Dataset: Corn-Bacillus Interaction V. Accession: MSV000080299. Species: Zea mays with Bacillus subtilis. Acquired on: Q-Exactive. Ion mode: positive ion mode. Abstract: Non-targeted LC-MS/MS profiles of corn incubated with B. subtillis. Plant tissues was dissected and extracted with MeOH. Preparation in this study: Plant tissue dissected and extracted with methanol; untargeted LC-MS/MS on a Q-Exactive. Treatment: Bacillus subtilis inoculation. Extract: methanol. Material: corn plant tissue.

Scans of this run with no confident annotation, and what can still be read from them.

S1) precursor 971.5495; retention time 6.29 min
117.0924 34
524.1684 16
525.1725 22
530.2236 29
544.2056 34
555.2004 24
556.1914 54 C28H29N4NaO7+•
557.1908 62
558.1979 13
587.2145 14
588.1911 48 C33H29N2NaO7+•
589.2049 26 C32H30N4NaO6+
617.2263 38
618.2386 21 C37H34N2O7+•
628.2145 43
629.2089 43
630.2231 21 C35H33N3NaO7+
660.2403 15
661.2159 100 C36H34N2NaO9+
662.2222 74 C36H35N2NaO9+•
663.2269 21
693.2679 27
Ion formula probably C56H76N4NaO9+. This ion alone may not settle the call. Confidence 0.63.

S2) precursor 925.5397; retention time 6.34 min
81.0708 6 C6H9+
91.0585 6
299.0677 6
355.0746 7
356.0786 7
489.1870 9
497.1917 21
521.2677 6
556.1954 100
557.1978 63 C36H29O6+
558.2074 22
569.2086 6 C34H30N2NaO5+
570.2077 7
571.2417 23
572.2437 6
605.2409 6
629.2258 93 C36H34N2NaO7+
630.2310 53 C36H35N2NaO7+•
631.2350 18
647.2590 19 C36H38N3NaO7+•
649.1211 6
649.2203 39
Ion formula probably C55H74N4NaO7+. This ion alone may not settle the call. Confidence 0.73.

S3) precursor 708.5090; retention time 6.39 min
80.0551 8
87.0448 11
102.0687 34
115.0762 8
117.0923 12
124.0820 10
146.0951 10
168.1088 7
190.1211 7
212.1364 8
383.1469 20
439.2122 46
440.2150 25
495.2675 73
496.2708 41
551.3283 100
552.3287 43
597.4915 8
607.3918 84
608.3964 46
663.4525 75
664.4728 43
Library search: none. Formula: undetermined. Losses from the precursor: C2H7N to 663.4525. Small ions: 115.0762 C6H11O2+, 87.0448 C4H7O2+.

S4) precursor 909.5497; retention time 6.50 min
91.0583 12
285.0130 5
299.0650 5
355.0764 11
390.1602 5
408.1707 9
524.2238 10 C36H30NO3+
525.2297 6
537.2357 15 C31H34N2NaO5+
538.2358 4
553.2279 5
554.2354 15 C37H32NO4+
555.2369 100
556.2405 49
557.2482 5
581.2234 9
587.2692 4 C36H35N4O4+
630.2499 5
631.2473 21
909.5629 16
Ion C55H74N4NaO6+, likely [M+Na]+ of C55H74N4O6; structure open. Class: Tetrapyrroles and derivatives. This ion alone may not settle the call. Confidence 0.84.

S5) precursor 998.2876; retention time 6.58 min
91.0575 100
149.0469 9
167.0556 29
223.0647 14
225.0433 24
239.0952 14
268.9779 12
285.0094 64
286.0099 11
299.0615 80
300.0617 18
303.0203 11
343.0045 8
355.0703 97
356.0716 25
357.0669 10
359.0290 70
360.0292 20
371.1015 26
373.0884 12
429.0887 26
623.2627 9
Reads as siloxane background ion. Confidence 0.95.

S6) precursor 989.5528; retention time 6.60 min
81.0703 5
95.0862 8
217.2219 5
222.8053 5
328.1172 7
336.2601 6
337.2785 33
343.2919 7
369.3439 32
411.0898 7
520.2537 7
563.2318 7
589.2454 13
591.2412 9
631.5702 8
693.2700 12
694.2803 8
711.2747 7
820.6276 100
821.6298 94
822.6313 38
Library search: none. Formula: undetermined. Small ions: 95.0862 C7H11+, 81.0703 C6H9+.

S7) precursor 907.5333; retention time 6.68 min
91.0575 31
167.0573 10
225.0459 10
239.0993 17
240.1001 11 C13H15NNaO2+
285.0140 11
299.0670 18
300.0641 8 C17H11NNaO3+
355.0709 25
356.0752 9
359.0287 18
361.0324 6
429.0972 10
525.2353 12 C30H34N2NaO5+
553.2219 100
554.2250 33
597.2362 6
628.2598 6
629.2408 33
630.2555 25 C36H37N3NaO6+
838.6510 12
839.6575 15
Ion C55H72N4NaO6+, likely [M+Na]+ of C55H72N4O6; structure open. Class: Tetrapyrroles and derivatives. This ion alone may not settle the call. Confidence 0.84.

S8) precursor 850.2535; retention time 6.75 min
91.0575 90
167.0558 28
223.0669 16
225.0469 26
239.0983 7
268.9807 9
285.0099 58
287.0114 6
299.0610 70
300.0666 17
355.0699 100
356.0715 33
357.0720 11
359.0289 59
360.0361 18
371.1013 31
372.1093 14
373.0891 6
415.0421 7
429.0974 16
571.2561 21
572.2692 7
Reads as siloxane background ion. Confidence 0.95.

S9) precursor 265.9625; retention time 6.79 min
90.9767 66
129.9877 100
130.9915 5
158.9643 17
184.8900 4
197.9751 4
Reads as inorganic or metal-containing ion. Confidence 0.80.

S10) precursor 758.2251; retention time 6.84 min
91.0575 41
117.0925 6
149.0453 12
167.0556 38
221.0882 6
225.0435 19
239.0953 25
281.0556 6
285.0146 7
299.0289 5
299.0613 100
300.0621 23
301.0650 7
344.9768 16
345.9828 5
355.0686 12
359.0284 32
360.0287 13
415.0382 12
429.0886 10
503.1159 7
Reads as siloxane background ion. Confidence 0.95.

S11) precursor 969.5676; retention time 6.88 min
295.1486 15
523.1757 29
524.1710 9
527.2007 8
540.2198 10
541.2283 9
555.1871 55
556.1898 39 C34H29NaO6+•
568.2072 57
569.2236 24 C31H34N2NaO7+
583.2332 100
584.2374 39
585.2573 6
586.2101 9
587.2155 7
627.2101 45 C36H32N2NaO7+
628.2286 25 C37H35NNaO7+
659.2430 55
660.2558 26 C38H39NNaO8+
661.2408 9
691.2616 6
939.5873 6
Ion formula probably C57H78N4NaO8+. This ion alone may not settle the call. Confidence 0.54.

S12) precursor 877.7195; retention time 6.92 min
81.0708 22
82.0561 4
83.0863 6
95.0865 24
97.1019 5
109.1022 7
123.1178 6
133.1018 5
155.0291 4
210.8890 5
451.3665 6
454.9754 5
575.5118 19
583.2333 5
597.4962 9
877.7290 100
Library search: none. Formula: undetermined. Small ions: 133.1018 C10H13+, 123.1178 C9H15+, 109.1022 C8H13+, 97.1019 C7H13+, 95.0865 C7H11+, 83.0863 C6H11+, 81.0708 C6H9+.

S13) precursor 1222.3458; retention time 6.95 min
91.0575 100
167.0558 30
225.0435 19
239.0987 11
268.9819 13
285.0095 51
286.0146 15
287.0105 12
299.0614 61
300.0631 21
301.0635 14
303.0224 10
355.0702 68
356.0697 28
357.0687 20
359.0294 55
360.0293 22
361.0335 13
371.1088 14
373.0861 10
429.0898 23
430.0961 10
Reads as siloxane background ion. Confidence 0.95.

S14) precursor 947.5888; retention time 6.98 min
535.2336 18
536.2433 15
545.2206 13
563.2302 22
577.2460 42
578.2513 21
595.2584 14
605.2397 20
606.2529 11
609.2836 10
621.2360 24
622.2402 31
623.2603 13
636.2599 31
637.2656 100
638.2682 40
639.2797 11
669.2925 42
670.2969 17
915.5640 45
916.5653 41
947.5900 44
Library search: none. Formula: undetermined. Losses from the precursor: CH4O to 915.5640.

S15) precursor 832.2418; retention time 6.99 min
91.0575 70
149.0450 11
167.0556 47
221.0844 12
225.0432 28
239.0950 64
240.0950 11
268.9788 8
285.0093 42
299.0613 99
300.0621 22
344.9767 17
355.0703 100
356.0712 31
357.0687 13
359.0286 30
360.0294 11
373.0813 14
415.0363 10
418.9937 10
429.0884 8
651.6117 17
Reads as siloxane background ion. Confidence 0.95.
